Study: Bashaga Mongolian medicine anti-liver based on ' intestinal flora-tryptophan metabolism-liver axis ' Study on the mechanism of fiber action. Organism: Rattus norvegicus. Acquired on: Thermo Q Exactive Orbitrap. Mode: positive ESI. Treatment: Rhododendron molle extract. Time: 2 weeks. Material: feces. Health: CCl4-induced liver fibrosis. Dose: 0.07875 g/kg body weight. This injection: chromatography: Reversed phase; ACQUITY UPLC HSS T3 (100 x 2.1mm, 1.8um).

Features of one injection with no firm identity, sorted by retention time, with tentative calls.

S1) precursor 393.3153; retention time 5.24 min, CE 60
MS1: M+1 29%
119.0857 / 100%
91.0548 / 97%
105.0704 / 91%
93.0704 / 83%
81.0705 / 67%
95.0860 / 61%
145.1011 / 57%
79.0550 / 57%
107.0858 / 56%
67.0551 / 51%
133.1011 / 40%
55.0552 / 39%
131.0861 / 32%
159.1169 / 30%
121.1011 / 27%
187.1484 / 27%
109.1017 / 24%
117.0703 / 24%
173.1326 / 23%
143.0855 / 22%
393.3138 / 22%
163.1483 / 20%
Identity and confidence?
Tentative composition C28H41O+. Confidence 0.70.
Peak formulas, by exact mass: 55.0552 C4H7+; 67.0551 C5H7+; 79.0550 C6H7+; 81.0705 C6H9+; 91.0548 C7H7+; 93.0704 C7H9+; 95.0860 C7H11+; 105.0704 C8H9+; 107.0858 C8H11+; 109.1017 C8H13+; 117.0703 C9H9+; 119.0857 C9H11+; 121.1011 C9H13+; 131.0861 C10H11+; 133.1011 C10H13+; 143.0855 C11H11+; 145.1011 C11H13+; 159.1169 C12H15+; 163.1483 C12H19+; 173.1326 C13H17+; 187.1484 C14H19+; 393.3138 precursor

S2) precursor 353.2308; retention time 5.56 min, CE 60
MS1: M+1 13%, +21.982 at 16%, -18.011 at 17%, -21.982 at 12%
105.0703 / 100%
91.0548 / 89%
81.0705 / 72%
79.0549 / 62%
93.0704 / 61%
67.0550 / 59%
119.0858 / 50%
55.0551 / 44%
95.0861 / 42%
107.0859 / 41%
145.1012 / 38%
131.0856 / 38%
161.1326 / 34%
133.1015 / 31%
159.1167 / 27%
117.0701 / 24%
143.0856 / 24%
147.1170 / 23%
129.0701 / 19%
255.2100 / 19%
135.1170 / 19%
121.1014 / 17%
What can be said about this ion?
By mass alone: 135.1170 C10H15+, 133.1015 C10H13+, 129.0701 C10H9+, 121.1014 C9H13+, 119.0858 C9H11+, 117.0701 C9H9+, 107.0859 C8H11+, 105.0703 C8H9+, 95.0861 C7H11+, 93.0704 C7H9+, 91.0548 C7H7+, 81.0705 C6H9+, 79.0549 C6H7+. Commonly read as 91.0548 (benzyl or tropylium), though other structures fit.

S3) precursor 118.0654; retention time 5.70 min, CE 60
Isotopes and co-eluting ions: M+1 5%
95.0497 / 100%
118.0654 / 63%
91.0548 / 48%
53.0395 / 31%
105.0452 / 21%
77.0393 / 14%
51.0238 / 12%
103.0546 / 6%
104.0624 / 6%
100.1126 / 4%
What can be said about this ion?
Tentative composition C8H8N+.

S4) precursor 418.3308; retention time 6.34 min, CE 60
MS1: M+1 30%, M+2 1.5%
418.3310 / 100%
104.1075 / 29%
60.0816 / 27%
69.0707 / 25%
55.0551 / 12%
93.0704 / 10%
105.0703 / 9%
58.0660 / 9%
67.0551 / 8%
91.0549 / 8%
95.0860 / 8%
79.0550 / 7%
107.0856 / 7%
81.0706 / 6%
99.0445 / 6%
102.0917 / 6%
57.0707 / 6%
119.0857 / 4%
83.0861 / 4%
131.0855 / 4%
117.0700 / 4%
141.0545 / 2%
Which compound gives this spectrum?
By mass alone: 119.0857 C9H11+, 117.0700 C9H9+, 107.0856 C8H11+, 105.0703 C8H9+, 104.1075 C5H14NO+, 102.0917 C5H12NO+, 99.0445 C5H7O2+, 95.0860 C7H11+, 93.0704 C7H9+, 91.0549 C7H7+, 83.0861 C6H11+, 81.0706 C6H9+, 79.0550 C6H7+. Commonly read as 104.1075 (choline), 91.0549 (benzyl or tropylium), though other structures fit.

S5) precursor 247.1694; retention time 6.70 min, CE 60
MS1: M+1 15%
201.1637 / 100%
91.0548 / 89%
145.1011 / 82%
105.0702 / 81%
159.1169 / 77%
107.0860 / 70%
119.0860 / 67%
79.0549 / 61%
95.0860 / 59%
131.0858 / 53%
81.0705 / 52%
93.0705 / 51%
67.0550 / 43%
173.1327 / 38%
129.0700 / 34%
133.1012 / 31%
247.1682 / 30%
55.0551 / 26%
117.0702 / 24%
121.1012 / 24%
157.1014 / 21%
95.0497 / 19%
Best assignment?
Ion formula C16H23O2+; adduct and structure open. Confidence 1.00.
Peak formulas, by exact mass: 55.0551 C4H7+ loss of C12H16O2; 67.0550 C5H7+ loss of C11H16O2; 79.0549 C6H7+ loss of C10H16O2; 81.0705 C6H9+ loss of C10H14O2; 91.0548 C7H7+ loss of C9H16O2; 93.0705 C7H9+ loss of C9H14O2; 95.0497 C6H7O+ loss of C10H16O; 95.0860 C7H11+ loss of C9H12O2; 105.0702 C8H9+ loss of C8H14O2; 107.0860 C8H11+ loss of C8H12O2; 117.0702 C9H9+ loss of C7H14O2; 119.0860 C9H11+ loss of C7H12O2; 121.1012 C9H13+ loss of C7H10O2; 129.0700 C10H9+ loss of C6H14O2; 131.0858 C10H11+ loss of C6H12O2; 133.1012 C10H13+ loss of C6H10O2; 145.1011 C11H13+ loss of C5H10O2; 157.1014 C12H13+ loss of C4H10O2; 159.1169 C12H15+ loss of C4H8O2; 173.1327 C13H17+ loss of C3H6O2; 247.1682 precursor

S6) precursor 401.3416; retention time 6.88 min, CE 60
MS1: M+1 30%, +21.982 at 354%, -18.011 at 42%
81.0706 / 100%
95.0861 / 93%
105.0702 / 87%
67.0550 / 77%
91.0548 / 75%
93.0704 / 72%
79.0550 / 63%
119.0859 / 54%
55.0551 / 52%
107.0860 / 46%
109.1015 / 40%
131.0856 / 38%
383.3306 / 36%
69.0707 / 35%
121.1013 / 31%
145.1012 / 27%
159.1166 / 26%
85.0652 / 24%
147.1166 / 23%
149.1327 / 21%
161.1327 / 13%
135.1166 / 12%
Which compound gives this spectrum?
C27H45O2+; most likely C27H44O2 as [M+H]+. No structure assigned. Class: Steroids and steroid derivatives. Confidence 0.89.
Peak formulas, by exact mass: 55.0551 C4H7+; 67.0550 C5H7+; 69.0707 C5H9+; 79.0550 C6H7+; 81.0706 C6H9+; 85.0652 C5H9O+; 91.0548 C7H7+; 93.0704 C7H9+; 95.0861 C7H11+; 105.0702 C8H9+; 107.0860 C8H11+; 109.1015 C8H13+; 119.0859 C9H11+; 121.1013 C9H13+; 131.0856 C10H11+; 135.1166 C10H15+; 145.1012 C11H13+; 147.1166 C11H15+; 149.1327 C11H17+; 159.1166 C12H15+; 161.1327 C12H17+
Candidates for C27H44O2 [M+H]+, with the chance of each: 7-Oxocholesterol, CC(C)CCCC(C)C1CCC2C3C(=O)C=C4CC(O)CCC4(C)C3CCC12C, p=0.30; 7-Dehydrocholesterol 5,6-oxide, CC(C)CCCC(C)C1CCC2C3=CC4OC45CC(O)CCC5(C)C3CCC21C, p=0.08; C=C1CC(O)C(O)CC1=CC=C1CCCC2(C)C1CCC2C(C)CCCC(C)C, p=0.06; alfacalcidol, C=C1C(=CC=C2CCCC3(C)C2CCC3C(C)CCCC(C)C)CC(O)CC1O, p=0.06; CC(C)CCCC(C)C1CCC2C3CC(=O)C4C(=O)CCCC4(C)C3CCC12C, p=0.04; other, p=0.46

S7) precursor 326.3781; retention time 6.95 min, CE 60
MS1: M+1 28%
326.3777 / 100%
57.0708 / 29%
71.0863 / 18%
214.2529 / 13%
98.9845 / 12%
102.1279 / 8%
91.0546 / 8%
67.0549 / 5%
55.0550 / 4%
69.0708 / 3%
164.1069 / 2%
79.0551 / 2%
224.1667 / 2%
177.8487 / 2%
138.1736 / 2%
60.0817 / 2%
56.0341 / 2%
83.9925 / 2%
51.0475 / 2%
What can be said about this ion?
By mass alone: 102.1279 C6H16N+, 91.0546 C7H7+, 71.0863 C5H11+, 67.0549 C5H7+. Commonly read as 91.0546 (benzyl or tropylium), though other structures fit.

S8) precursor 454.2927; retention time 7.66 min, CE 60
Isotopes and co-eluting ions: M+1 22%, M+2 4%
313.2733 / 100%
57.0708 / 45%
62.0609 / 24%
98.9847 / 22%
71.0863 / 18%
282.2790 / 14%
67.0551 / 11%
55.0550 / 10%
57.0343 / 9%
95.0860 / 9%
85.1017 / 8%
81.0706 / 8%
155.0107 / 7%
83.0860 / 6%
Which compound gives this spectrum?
Likely the lipid LPE 16:0 (C21H44NO7P, [M+H]+). Confidence 0.81.
Peak formulas, by exact mass: 55.0550 C4H7+; 57.0343 C3H5O+; 57.0708 C4H9+; 62.0609 C2H8NO+; 67.0551 C5H7+; 71.0863 C5H11+; 81.0706 C6H9+; 83.0860 C6H11+; 85.1017 C6H13+; 95.0860 C7H11+; 98.9847 H4O4P+; 155.0107 C3H8O5P+

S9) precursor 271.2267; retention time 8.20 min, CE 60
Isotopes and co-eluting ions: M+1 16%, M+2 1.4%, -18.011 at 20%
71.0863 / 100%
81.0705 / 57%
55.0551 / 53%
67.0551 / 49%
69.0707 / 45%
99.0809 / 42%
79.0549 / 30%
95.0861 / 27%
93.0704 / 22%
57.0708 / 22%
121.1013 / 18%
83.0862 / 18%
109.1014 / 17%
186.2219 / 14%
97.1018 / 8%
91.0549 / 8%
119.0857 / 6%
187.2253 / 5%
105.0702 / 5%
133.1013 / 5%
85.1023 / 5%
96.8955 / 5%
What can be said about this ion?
C16H31O3+; most likely C16H30O3 as [M+H]+. No structure assigned. Confidence 0.88.
Peak formulas, by exact mass: 55.0551 C4H7+; 57.0708 C4H9+; 67.0551 C5H7+; 69.0707 C5H9+; 71.0863 C5H11+; 79.0549 C6H7+ loss of C10H24O3; 81.0705 C6H9+ loss of C10H22O3; 83.0862 C6H11+ loss of C10H20O3; 85.1023 C6H13+ loss of C10H18O3; 91.0549 C7H7+ loss of C9H24O3; 93.0704 C7H9+ loss of C9H22O3; 95.0861 C7H11+ loss of C9H20O3; 97.1018 C7H13+ loss of C9H18O3; 99.0809 C6H11O+ loss of C10H20O2; 105.0702 C8H9+ loss of C8H22O3; 109.1014 C8H13+ loss of C8H18O3; 119.0857 C9H11+ loss of C7H20O3; 121.1013 C9H13+ loss of C7H18O3; 133.1013 C10H13+ loss of C6H18O3

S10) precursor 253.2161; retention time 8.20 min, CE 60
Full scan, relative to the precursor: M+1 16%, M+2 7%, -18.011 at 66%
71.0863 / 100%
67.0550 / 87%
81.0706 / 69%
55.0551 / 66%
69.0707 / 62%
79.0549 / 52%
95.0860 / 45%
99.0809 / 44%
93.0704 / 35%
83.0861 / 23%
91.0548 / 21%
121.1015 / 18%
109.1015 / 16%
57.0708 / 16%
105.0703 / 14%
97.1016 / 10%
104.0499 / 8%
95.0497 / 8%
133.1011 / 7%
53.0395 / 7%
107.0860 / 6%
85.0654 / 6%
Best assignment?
A weak lead: FA 16:1;O, C16H30O3, [M+H-H2O]+. Confidence 0.63.
Peak formulas, by exact mass: 53.0395 C4H5+; 55.0551 C4H7+ loss of C12H22O2; 57.0708 C4H9+ loss of C12H20O2; 67.0550 C5H7+ loss of C11H22O2; 69.0707 C5H9+ loss of C11H20O2; 71.0863 C5H11+ loss of C11H18O2; 79.0549 C6H7+ loss of C10H22O2; 81.0706 C6H9+ loss of C10H20O2; 83.0861 C6H11+ loss of C10H18O2; 85.0654 C5H9O+ loss of C11H20O; 91.0548 C7H7+ loss of C9H22O2; 93.0704 C7H9+ loss of C9H20O2; 95.0497 C6H7O+ loss of C10H22O; 95.0860 C7H11+ loss of C9H18O2; 97.1016 C7H13+ loss of C9H16O2; 99.0809 C6H11O+ loss of C10H18O; 105.0703 C8H9+ loss of C8H20O2; 107.0860 C8H11+ loss of C8H18O2; 109.1015 C8H13+ loss of C8H16O2; 121.1015 C9H13+ loss of C7H16O2; 133.1011 C10H13+ loss of C6H16O2

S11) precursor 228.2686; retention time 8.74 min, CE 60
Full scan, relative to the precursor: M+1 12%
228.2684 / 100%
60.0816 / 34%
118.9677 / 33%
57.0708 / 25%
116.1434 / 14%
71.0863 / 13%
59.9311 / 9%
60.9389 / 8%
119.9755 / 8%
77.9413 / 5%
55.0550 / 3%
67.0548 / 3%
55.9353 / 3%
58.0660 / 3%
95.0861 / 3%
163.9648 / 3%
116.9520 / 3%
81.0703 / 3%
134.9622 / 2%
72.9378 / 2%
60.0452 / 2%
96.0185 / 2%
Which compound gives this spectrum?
Tentative composition C15H34N+. Confidence 0.81.
Peak formulas, by exact mass: 55.0550 C4H7+ loss of C11H27N; 57.0708 C4H9+ loss of C11H25N; 58.0660 C3H8N+ loss of C12H26; 60.0816 C3H10N+ loss of C12H24; 71.0863 C5H11+ loss of C10H23N; 116.1434 C7H18N+ loss of C8H16; 228.2684 precursor

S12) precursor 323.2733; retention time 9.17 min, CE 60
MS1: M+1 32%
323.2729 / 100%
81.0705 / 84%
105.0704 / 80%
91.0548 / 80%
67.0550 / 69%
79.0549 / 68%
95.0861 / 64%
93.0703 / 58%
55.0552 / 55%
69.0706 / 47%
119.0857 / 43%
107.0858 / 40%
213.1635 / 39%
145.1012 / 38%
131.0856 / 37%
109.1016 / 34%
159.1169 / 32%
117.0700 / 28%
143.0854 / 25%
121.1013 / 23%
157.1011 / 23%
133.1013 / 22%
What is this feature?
Ranked ion formulas (unconfirmed): C24H35+ 0.83. Under C24H35+: fragments: 159.1169 C12H15+, 157.1011 C12H13+, 145.1012 C11H13+, 143.0854 C11H11+, 133.1013 C10H13+, 131.0856 C10H11+, 121.1013 C9H13+, 119.0857 C9H11+, 117.0700 C9H9+, 109.1016 C8H13+, 107.0858 C8H11+, 105.0704 C8H9+, 95.0861 C7H11+, 93.0703 C7H9+, 91.0548 C7H7+, 81.0705 C6H9+, 79.0549 C6H7+, 69.0706 C5H9+, 67.0550 C5H7+, 55.0552 C4H7+.

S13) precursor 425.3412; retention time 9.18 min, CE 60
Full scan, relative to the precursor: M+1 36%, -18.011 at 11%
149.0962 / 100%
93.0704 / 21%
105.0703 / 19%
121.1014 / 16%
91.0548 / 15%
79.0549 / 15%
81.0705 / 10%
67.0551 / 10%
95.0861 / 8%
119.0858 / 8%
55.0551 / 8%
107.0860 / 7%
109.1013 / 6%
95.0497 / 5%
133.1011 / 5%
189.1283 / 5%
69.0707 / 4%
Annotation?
[M+H]+ of C29H44O2; a weak lead is alpha-Tocotrienol, CC(C)=CCCC(C)=CCCC(C)=CCCC1(C)CCc2c(C)c(O)c(C)c(C)c2O1 or something close to it. Confidence 0.50.
Peak formulas, by exact mass: 55.0551 C4H7+; 67.0551 C5H7+; 69.0707 C5H9+; 79.0549 C6H7+; 81.0705 C6H9+; 91.0548 C7H7+; 93.0704 C7H9+; 95.0497 C6H7O+; 95.0861 C7H11+; 105.0703 C8H9+; 107.0860 C8H11+; 109.1013 C8H13+; 119.0858 C9H11+; 121.1014 C9H13+; 133.1011 C10H13+; 149.0962 C10H13O+; 189.1283 C13H17O+
Candidates for C29H44O2 [M+H]+, with the chance of each: alpha-Tocotrienol, CC(C)=CCCC(C)=CCCC(C)=CCCC1(C)CCc2c(C)c(O)c(C)c(C)c2O1, p=0.35; CC(=CCCC(C)=CCCC(C)=CCCC1(C)CCc2c(C)cc(C)c(C)c2O1)CO (in silico), p=0.05; other, p=0.60

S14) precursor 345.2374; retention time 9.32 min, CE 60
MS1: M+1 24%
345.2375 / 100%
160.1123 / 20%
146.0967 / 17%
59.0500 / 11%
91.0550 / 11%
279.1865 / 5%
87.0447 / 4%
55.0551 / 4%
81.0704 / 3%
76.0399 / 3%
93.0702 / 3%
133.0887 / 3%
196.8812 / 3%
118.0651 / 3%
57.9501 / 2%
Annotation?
By mass alone: 146.0967 C10H12N+, 93.0702 C7H9+, 91.0550 C7H7+, 87.0447 C4H7O2+, 81.0704 C6H9+, 76.0399 C2H6NO2+. Commonly read as 91.0550 (benzyl or tropylium), though other structures fit.

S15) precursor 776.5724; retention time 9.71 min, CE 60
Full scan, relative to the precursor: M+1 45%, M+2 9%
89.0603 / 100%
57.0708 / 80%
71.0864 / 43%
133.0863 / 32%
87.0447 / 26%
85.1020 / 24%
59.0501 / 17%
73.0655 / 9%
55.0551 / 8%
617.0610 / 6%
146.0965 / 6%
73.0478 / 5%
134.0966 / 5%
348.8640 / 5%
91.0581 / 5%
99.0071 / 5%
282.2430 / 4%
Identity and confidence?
C38H82NO14+; most likely C38H78O14 as [M+NH4]+. No structure assigned. Confidence 0.89.
Peak formulas, by exact mass: 55.0551 C4H7+; 57.0708 C4H9+; 59.0501 C3H7O+; 71.0864 C5H11+; 73.0655 C4H9O+; 85.1020 C6H13+; 87.0447 C4H7O2+; 89.0603 C4H9O2+; 99.0071 C4H3O3+; 133.0863 C6H13O3+
Candidates for C38H78O14 [M+NH4]+, with the chance of each: CCCCCCCCCCCCOCCOCCOCCOCCOCCOCCOCCOCCOCCOCCOCCOCCOCCO, p=0.47; other, p=0.53

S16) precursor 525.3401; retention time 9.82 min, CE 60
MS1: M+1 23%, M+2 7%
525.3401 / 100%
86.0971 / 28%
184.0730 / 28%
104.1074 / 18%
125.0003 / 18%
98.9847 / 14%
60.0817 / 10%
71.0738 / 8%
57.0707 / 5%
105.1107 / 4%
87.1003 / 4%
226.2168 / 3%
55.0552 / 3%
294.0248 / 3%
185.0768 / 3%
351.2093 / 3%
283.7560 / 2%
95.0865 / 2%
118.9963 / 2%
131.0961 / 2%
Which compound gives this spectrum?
By mass alone: 104.1074 C5H14NO+, 86.0971 C5H12N+. Commonly read as 104.1074 (choline), though other structures fit. Ranked ion formulas (unconfirmed): C23H50N4O7P+ 0.29.

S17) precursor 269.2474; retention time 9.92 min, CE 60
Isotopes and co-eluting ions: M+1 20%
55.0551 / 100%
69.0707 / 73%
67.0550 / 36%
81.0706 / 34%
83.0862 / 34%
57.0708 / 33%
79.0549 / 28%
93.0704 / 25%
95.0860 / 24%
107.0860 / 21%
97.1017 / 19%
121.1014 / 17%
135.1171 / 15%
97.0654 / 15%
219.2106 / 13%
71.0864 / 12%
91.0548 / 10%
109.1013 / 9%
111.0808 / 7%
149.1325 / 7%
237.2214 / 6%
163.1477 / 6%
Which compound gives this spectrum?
C17H33O2+; most likely C17H32O2 as [M+H]+. No structure assigned. Confidence 0.75.
Peak formulas, by exact mass: 55.0551 C4H7+; 57.0708 C4H9+; 67.0550 C5H7+; 69.0707 C5H9+; 71.0864 C5H11+ loss of C12H22O2; 79.0549 C6H7+ loss of C11H26O2; 81.0706 C6H9+ loss of C11H24O2; 83.0862 C6H11+ loss of C11H22O2; 91.0548 C7H7+ loss of C10H26O2; 93.0704 C7H9+ loss of C10H24O2; 95.0860 C7H11+ loss of C10H22O2; 97.0654 C6H9O+ loss of C11H24O; 97.1017 C7H13+ loss of C10H20O2; 107.0860 C8H11+ loss of C9H22O2; 109.1013 C8H13+ loss of C9H20O2; 111.0808 C7H11O+ loss of C10H22O; 121.1014 C9H13+ loss of C8H20O2; 135.1171 C10H15+ loss of C7H18O2; 237.2214 C16H29O+ loss of CH4O

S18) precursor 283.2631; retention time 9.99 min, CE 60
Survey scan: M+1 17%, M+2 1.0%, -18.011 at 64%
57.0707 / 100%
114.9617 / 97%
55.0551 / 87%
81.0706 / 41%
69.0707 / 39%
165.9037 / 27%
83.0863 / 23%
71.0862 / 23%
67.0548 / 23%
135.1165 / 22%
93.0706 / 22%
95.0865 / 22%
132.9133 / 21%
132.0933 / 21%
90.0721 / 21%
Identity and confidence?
Likely the lipid FA 18:1 (C18H34O2, [M+H]+). Confidence 0.73.
Peak formulas, by exact mass: 55.0551 C4H7+; 57.0707 C4H9+; 67.0548 C5H7+; 69.0707 C5H9+; 71.0862 C5H11+; 81.0706 C6H9+; 83.0863 C6H11+; 93.0706 C7H9+ loss of C11H26O2; 95.0865 C7H11+ loss of C11H24O2

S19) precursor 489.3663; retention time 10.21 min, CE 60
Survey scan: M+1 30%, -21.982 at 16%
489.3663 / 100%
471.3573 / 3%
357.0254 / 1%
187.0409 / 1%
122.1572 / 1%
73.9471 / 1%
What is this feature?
Tentative composition C27H50N2NaO4+.

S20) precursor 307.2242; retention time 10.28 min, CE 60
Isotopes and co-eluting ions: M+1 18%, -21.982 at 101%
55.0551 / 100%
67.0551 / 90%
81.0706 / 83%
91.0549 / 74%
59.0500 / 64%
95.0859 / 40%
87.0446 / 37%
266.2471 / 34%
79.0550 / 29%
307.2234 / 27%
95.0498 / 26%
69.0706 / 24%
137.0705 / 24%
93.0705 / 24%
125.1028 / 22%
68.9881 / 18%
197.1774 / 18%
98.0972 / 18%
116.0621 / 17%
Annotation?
By mass alone: 98.0972 C6H12N+, 95.0859 C7H11+, 95.0498 C6H7O+, 93.0705 C7H9+, 91.0549 C7H7+, 87.0446 C4H7O2+, 81.0706 C6H9+, 79.0550 C6H7+, 69.0706 C5H9+. Commonly read as 91.0549 (benzyl or tropylium), though other structures fit.

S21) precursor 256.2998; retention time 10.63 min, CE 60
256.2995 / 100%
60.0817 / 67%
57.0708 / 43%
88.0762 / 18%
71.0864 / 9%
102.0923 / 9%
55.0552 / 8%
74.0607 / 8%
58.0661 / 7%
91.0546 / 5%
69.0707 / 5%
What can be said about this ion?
Not annotated. The spectrum may be mixed.

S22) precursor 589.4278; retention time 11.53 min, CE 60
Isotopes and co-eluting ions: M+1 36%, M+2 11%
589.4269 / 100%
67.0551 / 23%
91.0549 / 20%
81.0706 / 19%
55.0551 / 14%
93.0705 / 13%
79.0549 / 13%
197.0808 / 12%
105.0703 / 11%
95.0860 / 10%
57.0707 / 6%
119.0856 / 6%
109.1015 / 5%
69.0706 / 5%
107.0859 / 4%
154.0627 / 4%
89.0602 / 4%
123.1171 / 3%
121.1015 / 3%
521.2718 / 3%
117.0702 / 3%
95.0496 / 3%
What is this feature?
By mass alone: 123.1171 C9H15+, 121.1015 C9H13+, 119.0856 C9H11+, 117.0702 C9H9+, 109.1015 C8H13+, 107.0859 C8H11+, 105.0703 C8H9+, 95.0860 C7H11+, 95.0496 C6H7O+, 93.0705 C7H9+, 91.0549 C7H7+, 89.0602 C4H9O2+, 81.0706 C6H9+, 79.0549 C6H7+, 69.0706 C5H9+. Commonly read as 91.0549 (benzyl or tropylium), 89.0602 (polyethylene glycol unit), though other structures fit.
